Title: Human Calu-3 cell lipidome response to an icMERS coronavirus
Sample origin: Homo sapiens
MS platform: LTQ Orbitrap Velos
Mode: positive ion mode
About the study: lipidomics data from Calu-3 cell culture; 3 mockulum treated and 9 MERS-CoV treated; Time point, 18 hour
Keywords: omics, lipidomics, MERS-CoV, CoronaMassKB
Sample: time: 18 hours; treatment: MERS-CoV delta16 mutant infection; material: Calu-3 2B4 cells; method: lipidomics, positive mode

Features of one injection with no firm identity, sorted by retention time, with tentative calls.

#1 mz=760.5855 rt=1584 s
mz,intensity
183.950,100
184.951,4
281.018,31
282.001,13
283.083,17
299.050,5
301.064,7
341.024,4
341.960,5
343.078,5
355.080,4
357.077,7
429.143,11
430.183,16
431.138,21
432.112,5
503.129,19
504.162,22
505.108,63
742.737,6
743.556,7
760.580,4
Best ion formula, uncertain: C42H83NO8P+. Much of the strong signal is not assigned to this ion.

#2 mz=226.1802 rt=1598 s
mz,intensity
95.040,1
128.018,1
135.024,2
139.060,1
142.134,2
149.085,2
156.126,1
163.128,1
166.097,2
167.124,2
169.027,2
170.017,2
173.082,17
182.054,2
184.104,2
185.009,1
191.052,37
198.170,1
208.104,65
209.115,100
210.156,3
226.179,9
Best ion formula, uncertain: C13H24NO2+. This scan alone may not settle the call. Much of the strong signal is not assigned to this ion.

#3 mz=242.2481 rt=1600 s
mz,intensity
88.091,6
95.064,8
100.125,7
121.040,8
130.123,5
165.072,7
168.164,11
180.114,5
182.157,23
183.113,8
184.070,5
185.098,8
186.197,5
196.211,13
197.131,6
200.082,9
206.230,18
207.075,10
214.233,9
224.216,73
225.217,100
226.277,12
Best ion formula, uncertain: C15H32NO+. Much of the strong signal is not assigned to this ion.

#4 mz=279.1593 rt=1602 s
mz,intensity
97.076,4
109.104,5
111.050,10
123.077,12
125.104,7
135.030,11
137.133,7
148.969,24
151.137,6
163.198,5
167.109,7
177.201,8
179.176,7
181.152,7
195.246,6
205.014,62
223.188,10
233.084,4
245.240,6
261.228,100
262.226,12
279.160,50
Composition C16H23O4+; not identified further. This scan alone may not settle the call. Much of the strong signal is not assigned to this ion.

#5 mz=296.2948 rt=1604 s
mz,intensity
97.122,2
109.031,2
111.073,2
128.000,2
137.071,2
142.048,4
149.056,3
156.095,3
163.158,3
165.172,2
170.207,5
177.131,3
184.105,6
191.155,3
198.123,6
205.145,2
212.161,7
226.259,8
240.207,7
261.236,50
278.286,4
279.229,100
Composition C19H38NO+; not identified further. This scan alone may not settle the call. Much of the strong signal is not assigned to this ion.

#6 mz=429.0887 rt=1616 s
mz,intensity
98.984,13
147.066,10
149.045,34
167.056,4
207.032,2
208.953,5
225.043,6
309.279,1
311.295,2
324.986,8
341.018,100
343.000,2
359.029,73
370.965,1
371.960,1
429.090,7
Likely siloxane background ion. Estimated probability 0.95.

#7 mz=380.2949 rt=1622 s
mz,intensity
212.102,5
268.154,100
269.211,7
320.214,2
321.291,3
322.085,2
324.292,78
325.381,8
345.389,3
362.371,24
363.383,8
Composition C26H38NO+; not identified further. This scan alone may not settle the call.

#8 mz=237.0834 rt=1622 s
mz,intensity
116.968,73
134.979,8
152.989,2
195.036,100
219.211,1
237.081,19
Likely calcium adduct ion: CaC8H21O3S+. Estimated probability 0.93.

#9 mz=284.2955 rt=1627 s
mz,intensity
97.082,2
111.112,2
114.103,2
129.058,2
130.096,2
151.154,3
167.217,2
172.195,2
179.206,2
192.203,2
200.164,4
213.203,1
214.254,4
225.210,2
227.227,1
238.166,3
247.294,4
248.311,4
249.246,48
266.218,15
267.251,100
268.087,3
Best ion formula, uncertain: C18H38NO+. This scan alone may not settle the call.

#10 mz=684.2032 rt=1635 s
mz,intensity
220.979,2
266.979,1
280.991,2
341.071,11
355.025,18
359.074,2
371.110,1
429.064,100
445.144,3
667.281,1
Likely siloxane background ion. This scan alone may not settle the call. Estimated probability 0.93.

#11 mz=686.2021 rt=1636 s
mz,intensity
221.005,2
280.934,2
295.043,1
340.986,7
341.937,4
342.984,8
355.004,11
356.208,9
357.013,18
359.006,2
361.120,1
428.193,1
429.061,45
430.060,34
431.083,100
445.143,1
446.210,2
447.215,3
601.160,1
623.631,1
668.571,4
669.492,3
Likely siloxane background ion. This scan alone may not settle the call. Estimated probability 0.93.

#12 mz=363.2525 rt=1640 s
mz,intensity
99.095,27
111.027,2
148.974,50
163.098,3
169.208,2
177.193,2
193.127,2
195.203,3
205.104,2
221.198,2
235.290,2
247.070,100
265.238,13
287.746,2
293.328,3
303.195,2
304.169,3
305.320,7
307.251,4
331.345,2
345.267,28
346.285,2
Composition C22H35O4+; not identified further. This scan alone may not settle the call. Much of the strong signal is not assigned to this ion.

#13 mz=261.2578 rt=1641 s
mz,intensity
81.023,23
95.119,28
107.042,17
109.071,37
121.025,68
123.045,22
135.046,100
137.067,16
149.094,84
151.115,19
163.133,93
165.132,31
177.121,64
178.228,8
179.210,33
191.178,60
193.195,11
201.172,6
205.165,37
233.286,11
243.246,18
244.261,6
Composition C19H33+; not identified further. This scan alone may not settle the call. Much of the strong signal is not assigned to this ion.

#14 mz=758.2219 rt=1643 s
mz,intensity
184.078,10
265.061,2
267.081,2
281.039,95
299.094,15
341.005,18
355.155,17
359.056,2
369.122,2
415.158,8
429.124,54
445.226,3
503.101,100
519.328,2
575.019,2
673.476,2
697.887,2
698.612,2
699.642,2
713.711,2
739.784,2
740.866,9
Likely siloxane background ion. This scan alone may not settle the call. Estimated probability 0.93.

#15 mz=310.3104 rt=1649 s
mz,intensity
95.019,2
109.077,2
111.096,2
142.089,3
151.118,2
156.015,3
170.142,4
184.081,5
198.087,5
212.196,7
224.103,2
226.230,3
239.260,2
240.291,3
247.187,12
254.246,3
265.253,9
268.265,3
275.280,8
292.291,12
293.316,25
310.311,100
Best ion formula, uncertain: C20H40NO+. This scan alone may not settle the call.

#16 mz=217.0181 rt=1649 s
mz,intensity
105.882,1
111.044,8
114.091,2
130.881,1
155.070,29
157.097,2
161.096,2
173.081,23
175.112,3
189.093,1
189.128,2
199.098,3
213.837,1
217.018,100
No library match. No confident formula. Fragments with one fitting formula: 111.044 C6H7O2+.

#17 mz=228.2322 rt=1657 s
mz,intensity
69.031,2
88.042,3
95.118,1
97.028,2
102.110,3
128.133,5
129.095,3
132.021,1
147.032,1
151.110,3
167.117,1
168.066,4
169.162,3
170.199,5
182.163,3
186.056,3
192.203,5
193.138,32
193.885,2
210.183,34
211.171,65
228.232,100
Best ion formula, uncertain: C14H30NO+. This scan alone may not settle the call. Much of the strong signal is not assigned to this ion.

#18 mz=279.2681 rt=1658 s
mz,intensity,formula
95.085,5,C7H11+ (C12H24O lost)
97.065,1,C6H9O+ (C13H26 lost)
97.101,5,C7H13+ (C12H22O lost)
109.101,4,C8H13+ (C11H22O lost)
111.080,2,C7H11O+ (C12H24 lost)
111.117,4,C8H15+ (C11H20O lost)
121.101,2,C9H13+ (C10H22O lost)
123.117,3,C9H15+ (C10H20O lost)
125.096,1,C8H13O+ (C11H22 lost)
125.132,1,C9H17+ (C10H18O lost)
135.117,4,C10H15+ (C9H20O lost)
137.132,1,C10H17+ (C9H18O lost)
139.112,1,C9H15O+ (C10H20 lost)
149.024,1,
149.133,3,C11H17+ (C8H18O lost)
163.148,2,C12H19+ (C7H16O lost)
165.163,1,C12H21+ (C7H14O lost)
177.163,1,C13H21+ (C6H14O lost)
179.179,1,C13H23+ (C6H12O lost)
205.195,1,C15H25+ (C4H10O lost)
261.258,15,C19H33+ (H2O lost)
279.268,100,C19H35O+ precursor
A weak lead: FA 19:1, C19H36O2, [M+H-H2O]+. Estimated probability 0.52.

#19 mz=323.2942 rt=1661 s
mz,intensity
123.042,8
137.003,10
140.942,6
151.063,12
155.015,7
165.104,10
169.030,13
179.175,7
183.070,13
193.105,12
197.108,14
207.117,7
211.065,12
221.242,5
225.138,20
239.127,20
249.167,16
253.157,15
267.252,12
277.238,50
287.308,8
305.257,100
Composition C21H39O2+; not identified further. This scan alone may not settle the call. Much of the strong signal is not assigned to this ion.

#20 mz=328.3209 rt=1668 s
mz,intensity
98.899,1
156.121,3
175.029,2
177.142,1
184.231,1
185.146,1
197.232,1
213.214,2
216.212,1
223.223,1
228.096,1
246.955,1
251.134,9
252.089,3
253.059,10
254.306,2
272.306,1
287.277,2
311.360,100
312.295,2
Composition C20H42NO2+; not identified further. Much of the strong signal is not assigned to this ion.

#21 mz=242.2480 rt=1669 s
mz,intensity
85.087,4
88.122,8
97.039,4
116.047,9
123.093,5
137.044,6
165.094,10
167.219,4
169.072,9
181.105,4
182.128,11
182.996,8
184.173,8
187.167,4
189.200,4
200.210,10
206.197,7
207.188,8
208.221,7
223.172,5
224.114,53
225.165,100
Best ion formula, uncertain: C15H32NO+. This scan alone may not settle the call. Much of the strong signal is not assigned to this ion.

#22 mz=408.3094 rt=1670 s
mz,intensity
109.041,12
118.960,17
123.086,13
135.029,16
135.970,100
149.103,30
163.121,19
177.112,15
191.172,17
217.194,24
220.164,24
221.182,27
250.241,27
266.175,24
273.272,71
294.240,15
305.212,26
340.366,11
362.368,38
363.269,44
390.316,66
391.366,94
Best ion formula, uncertain: C24H42NO4+. This scan alone may not settle the call. Much of the strong signal is not assigned to this ion.
